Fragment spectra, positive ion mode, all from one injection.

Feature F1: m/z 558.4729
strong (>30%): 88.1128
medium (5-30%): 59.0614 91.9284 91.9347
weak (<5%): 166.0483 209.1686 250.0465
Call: By mass alone: 88.1128 C5H14N+, 59.0614 C2H7N2+. No formula scored well. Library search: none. Retention 537 s.

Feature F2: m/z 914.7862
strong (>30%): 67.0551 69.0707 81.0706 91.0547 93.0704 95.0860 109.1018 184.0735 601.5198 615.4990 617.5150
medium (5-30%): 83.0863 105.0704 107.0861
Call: By mass alone: 109.1018 C8H13+, 107.0861 C8H11+, 105.0704 C8H9+, 95.0860 C7H11+, 93.0704 C7H9+, 91.0547 C7H7+, 83.0863 C6H11+, 81.0706 C6H9+, 69.0707 C5H9+, 67.0551 C5H7+. No formula scored well. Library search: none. Retention 903 s.

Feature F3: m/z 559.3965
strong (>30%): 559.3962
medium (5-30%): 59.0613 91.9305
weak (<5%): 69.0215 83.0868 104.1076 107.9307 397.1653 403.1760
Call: By mass alone: 104.1076 C5H14NO+, 83.0868 C6H11+, 59.0613 C2H7N2+. No formula scored well. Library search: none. Retention 317 s.

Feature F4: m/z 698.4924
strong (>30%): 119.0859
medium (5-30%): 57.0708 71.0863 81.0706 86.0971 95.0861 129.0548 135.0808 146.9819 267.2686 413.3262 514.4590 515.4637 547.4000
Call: Likely formula C42H64O7 ([M+NH4]+, ion C42H68NO7+). Retention 635 s.
Peaks: 547.4000 = C33H55O6+; 515.4637 = C38H59+; 413.3262 = C24H45O5+; 267.2686 = C18H35O+; 135.0808 = C9H11O+; 129.0548 = C6H9O3+; 119.0859 = C9H11+; 95.0861 = C7H11+; 81.0706 = C6H9+; 71.0863 = C5H11+; 57.0708 = C4H9+
Chance of each structure for C42H64O7 [M+NH4]+: CCCCCCCCCCCCCCCCCC(=O)OCC(O)C1OC(c2ccc(C)c(C)c2)OC2COC(c3ccc(C)c(C)c3)OC21 (47%); other (53%)

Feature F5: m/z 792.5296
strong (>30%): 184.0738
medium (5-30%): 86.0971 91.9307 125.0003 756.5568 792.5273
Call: Losses from the precursor: HCl to 756.5568. By mass alone: 86.0971 C5H12N+. No formula scored well. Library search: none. Retention 581 s.

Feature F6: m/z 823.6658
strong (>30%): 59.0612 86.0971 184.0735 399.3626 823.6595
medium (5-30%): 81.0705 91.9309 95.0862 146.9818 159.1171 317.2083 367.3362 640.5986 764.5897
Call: Ion formula probably C46H93N2NaO6P+. Retention 907 s.
Peaks: 159.1171 = C12H15+; 95.0862 = C7H11+; 86.0971 = C5H12N+; 81.0705 = C6H9+; 59.0612 = C2H7N2+

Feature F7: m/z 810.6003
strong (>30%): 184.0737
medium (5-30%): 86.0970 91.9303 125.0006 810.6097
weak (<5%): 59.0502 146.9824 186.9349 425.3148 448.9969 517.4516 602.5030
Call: Likely formula C46H84NO8P ([M+H]+, ion C46H85NO8P+). Retention 1126 s.
Peaks: 810.6097 = precursor; 125.0006 = C2H6O4P+; 86.0970 = C5H12N+; 59.0502 = C3H7O+

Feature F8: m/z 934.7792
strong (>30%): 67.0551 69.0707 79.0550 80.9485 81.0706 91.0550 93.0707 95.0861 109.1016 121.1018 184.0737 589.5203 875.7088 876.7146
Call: Losses from the precursor: C3H9N to 875.7088. By mass alone: 121.1018 C9H13+, 109.1016 C8H13+, 95.0861 C7H11+, 93.0707 C7H9+, 91.0550 C7H7+, 81.0706 C6H9+, 79.0550 C6H7+, 69.0707 C5H9+, 67.0551 C5H7+. No formula scored well. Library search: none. Retention 961 s.

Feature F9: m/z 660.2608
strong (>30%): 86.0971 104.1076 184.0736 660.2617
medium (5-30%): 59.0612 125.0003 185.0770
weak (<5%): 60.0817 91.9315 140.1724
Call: By mass alone: 104.1076 C5H14NO+, 86.0971 C5H12N+, 59.0612 C2H7N2+. No formula scored well. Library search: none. Retention 181 s.

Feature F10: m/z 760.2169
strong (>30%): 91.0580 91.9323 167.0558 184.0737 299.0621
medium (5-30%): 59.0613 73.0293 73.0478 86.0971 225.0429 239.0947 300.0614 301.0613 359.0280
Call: By mass alone: 86.0971 C5H12N+, 73.0293 C3H5O2+, 59.0613 C2H7N2+. No formula scored well. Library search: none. Retention 191 s.

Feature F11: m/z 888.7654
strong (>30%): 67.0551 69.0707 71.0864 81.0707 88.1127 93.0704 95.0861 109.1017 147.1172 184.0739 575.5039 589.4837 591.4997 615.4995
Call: By mass alone: 147.1172 C11H15+, 109.1017 C8H13+, 95.0861 C7H11+, 93.0704 C7H9+, 88.1127 C5H14N+, 81.0707 C6H9+, 71.0864 C5H11+, 69.0707 C5H9+, 67.0551 C5H7+. No formula scored well. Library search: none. Retention 900 s.

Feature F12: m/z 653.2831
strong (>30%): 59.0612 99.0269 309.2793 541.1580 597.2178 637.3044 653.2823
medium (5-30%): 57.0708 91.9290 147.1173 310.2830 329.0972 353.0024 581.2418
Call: By mass alone: 147.1173 C11H15+, 59.0612 C2H7N2+, 57.0708 C4H9+. No formula scored well. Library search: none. Retention 316 s.

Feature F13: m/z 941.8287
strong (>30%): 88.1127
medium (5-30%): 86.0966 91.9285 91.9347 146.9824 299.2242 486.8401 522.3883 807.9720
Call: By mass alone: 88.1127 C5H14N+, 86.0966 C5H12N+. No formula scored well. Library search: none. Retention 1072 s.

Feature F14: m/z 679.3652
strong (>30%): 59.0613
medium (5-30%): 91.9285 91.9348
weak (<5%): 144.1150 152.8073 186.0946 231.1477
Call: Ion formula probably C35H57N2O7P2+. Another ion of the same compound would help confirm this. Retention 429 s.
Peaks: 59.0613 = C2H7N2+

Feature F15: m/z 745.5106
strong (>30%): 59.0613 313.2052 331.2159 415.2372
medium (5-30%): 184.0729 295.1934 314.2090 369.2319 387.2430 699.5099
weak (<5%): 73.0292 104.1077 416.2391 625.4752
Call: Ion formula probably C38H74NaO12+. Another ion of the same compound would help confirm this. Retention 317 s.
Peaks: 699.5099 = C37H72NaO10+; 387.2430 = C20H35O7+; 369.2319 = C20H33O6+; 331.2159 = C17H31O6+; 313.2052 = C17H29O5+; 295.1934 = C17H27O4+

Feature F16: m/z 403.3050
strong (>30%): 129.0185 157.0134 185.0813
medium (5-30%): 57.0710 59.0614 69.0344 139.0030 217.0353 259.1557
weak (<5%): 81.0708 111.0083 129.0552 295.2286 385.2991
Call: By mass alone: 59.0614 C2H7N2+, 57.0710 C4H9+. No formula scored well. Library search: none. Retention 397 s.

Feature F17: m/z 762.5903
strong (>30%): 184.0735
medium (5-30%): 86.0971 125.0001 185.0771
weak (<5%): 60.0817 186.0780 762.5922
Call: Probably PC 34:1, C42H82NO8P, as [M+H]+. What was isolated is the M+2 isotope of that ion. Retention 778 s.

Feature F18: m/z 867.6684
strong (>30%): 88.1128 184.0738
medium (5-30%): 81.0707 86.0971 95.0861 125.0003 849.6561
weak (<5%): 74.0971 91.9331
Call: By mass alone: 95.0861 C7H11+, 88.1128 C5H14N+, 86.0971 C5H12N+, 81.0707 C6H9+. No formula scored well. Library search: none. Retention 994 s.

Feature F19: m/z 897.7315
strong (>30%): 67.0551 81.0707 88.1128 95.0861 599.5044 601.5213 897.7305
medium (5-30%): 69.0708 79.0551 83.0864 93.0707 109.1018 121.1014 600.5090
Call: Ion formula probably C55H102KO6+. Another ion of the same compound would help confirm this. Retention 1006 s.
Peaks: 897.7305 = precursor; 601.5213 = C39H69O4+; 599.5044 = C39H67O4+; 121.1014 = C9H13+; 109.1018 = C8H13+; 95.0861 = C7H11+; 93.0707 = C7H9+; 83.0864 = C6H11+; 81.0707 = C6H9+; 79.0551 = C6H7+; 69.0708 = C5H9+; 67.0551 = C5H7+

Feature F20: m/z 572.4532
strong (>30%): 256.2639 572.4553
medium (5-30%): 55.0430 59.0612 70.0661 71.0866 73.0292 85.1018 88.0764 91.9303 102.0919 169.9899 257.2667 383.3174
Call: By mass alone: 88.0764 C4H10NO+, 85.1018 C6H13+, 73.0292 C3H5O2+, 71.0866 C5H11+, 70.0661 C4H8N+, 59.0612 C2H7N2+. No formula scored well. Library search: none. Retention 488 s.

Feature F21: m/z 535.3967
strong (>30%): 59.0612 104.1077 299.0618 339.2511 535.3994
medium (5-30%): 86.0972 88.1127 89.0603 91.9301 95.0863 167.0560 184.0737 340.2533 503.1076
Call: By mass alone: 104.1077 C5H14NO+, 95.0863 C7H11+, 89.0603 C4H9O2+, 88.1127 C5H14N+, 86.0972 C5H12N+, 59.0612 C2H7N2+. No formula scored well. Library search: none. Retention 321 s.

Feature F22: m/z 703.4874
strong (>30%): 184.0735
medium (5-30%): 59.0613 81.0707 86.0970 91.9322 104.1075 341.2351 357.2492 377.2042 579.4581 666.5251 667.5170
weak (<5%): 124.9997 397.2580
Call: Losses from the precursor: HCl to 667.5170. By mass alone: 104.1075 C5H14NO+, 86.0970 C5H12N+, 81.0707 C6H9+, 59.0613 C2H7N2+. No formula scored well. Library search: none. Retention 320 s.

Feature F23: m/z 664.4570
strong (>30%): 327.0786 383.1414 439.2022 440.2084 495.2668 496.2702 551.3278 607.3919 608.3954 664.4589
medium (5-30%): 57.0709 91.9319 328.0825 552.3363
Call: Likely formula C42H63O4P ([M+H]+, ion C42H64O4P+). What was isolated is the M+1 isotope of that ion. Retention 829 s.

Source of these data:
Organism or sample type: Homo sapiens
Mass spectrometer: Q-Exactive
Preparation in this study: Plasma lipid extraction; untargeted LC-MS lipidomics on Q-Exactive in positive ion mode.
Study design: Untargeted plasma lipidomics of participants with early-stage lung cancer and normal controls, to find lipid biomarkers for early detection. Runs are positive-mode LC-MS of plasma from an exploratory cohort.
Method: positive mode LC-MS, Q-Exactive
Clinical group: early-stage lung cancer
Material: plasma
Dataset: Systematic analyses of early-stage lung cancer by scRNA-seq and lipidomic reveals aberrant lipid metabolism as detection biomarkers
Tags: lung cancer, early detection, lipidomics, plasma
